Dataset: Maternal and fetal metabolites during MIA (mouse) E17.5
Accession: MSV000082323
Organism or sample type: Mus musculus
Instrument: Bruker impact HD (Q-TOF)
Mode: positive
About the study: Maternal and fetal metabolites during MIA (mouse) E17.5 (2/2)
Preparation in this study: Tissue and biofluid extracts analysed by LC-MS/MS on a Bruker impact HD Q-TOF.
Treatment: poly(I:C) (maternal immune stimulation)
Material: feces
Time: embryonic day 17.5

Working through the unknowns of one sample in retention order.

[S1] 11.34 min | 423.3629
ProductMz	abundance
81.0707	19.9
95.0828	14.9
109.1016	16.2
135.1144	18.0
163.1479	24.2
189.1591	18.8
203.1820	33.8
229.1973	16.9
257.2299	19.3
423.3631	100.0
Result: The ion is C30H47O+. A better scan would help confirm this.

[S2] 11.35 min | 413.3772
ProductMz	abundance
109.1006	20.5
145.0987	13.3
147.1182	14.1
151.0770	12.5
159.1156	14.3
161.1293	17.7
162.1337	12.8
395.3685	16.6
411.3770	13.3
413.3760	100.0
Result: The ion is C29H49O+.

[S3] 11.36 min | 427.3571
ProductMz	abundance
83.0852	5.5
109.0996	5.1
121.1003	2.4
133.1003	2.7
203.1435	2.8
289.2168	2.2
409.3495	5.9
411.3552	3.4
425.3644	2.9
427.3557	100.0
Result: Tentative composition C29H47O2+.

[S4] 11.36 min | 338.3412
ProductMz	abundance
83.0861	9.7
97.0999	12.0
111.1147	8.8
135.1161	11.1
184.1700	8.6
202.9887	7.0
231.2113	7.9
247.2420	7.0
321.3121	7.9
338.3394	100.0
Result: Tentative composition C22H44NO+.

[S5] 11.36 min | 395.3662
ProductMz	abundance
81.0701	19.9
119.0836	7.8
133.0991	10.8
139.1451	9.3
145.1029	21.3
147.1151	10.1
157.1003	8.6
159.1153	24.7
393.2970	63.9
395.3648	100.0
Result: Tentative composition C29H47+.

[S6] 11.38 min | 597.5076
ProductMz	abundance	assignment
97.0997	5.4	C7H13+
121.1009	6.4	C9H13+
147.1167	5.4	C11H15+
217.1924	14.7	C16H25+
235.2046	22.6	C16H27O+
253.2137	19.0	C16H29O2+
281.2465	7.0	C18H33O2+
299.2568	100.0	C18H35O3+
300.2599	15.7
597.5104	11.5	precursor
Result: Tentative composition C36H69O6+.

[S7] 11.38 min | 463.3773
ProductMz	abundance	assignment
95.0855	6.6	C7H11+
96.0895	5.8
123.0425	77.9	C7H7O2+
233.1559	6.5
389.3401	11.7	C26H45O2+ loss of C3H6O2
417.3327	100.0	C27H45O3+ loss of C2H6O
418.3481	10.7
419.3409	7.3
461.3234	53.8
463.3785	70.5	precursor
Result: Ion C29H51O4+, likely [M+H]+ of C29H50O4; structure open.

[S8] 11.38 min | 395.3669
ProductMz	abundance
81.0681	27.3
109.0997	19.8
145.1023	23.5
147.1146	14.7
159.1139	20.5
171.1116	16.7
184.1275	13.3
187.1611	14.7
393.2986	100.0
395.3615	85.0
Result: Unassigned.

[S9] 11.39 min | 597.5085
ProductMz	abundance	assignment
97.1002	5.2	C7H13+
121.0998	6.0	C9H13+
135.1160	8.9	C10H15+
217.1943	14.8	C16H25+
235.2049	23.0	C16H27O+
253.2151	25.9	C16H29O2+
281.2454	8.0	C18H33O2+
299.2560	100.0	C18H35O3+
300.2622	21.5
597.5074	10.6	precursor
Result: Tentative composition C36H69O6+.

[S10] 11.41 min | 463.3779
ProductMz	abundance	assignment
109.1009	4.2	C8H13+
123.0431	53.7	C7H7O2+
149.0583	4.2	C9H9O2+
389.3412	16.1	C26H45O2+ loss of C3H6O2
417.3350	96.6	C27H45O3+ loss of C2H6O
418.3359	16.7
445.3621	5.4	C29H49O3+ loss of H2O
461.2424	4.7
461.3236	100.0
463.3776	71.3	precursor
Result: Ion C29H51O4+, likely [M+H]+ of C29H50O4; structure open.

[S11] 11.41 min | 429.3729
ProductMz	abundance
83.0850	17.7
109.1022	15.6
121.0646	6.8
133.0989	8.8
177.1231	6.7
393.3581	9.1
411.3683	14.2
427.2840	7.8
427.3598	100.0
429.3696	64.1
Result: Tentative composition C29H49O2+. A better scan would help confirm this.

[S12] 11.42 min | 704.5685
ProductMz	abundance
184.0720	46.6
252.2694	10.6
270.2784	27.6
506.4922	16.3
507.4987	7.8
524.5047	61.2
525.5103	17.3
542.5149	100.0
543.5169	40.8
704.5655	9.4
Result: Mass differences fit C6H10O5 to 542.5149, C6H12O6 to 524.5047.

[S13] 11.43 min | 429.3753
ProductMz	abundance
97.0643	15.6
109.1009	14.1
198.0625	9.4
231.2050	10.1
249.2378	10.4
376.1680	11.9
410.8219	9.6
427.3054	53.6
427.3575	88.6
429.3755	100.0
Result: Fragments with one fitting formula: 109.1009 C8H13+.

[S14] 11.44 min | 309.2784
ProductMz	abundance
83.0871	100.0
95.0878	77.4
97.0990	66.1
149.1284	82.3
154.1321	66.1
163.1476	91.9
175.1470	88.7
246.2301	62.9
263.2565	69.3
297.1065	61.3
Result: The ion is C20H37O2+. Much of the strong signal is not assigned to this ion.

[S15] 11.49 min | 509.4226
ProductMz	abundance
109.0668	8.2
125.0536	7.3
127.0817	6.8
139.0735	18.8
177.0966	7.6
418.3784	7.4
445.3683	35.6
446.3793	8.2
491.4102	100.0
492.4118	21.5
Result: Mass differences fit H2O to 491.4102.
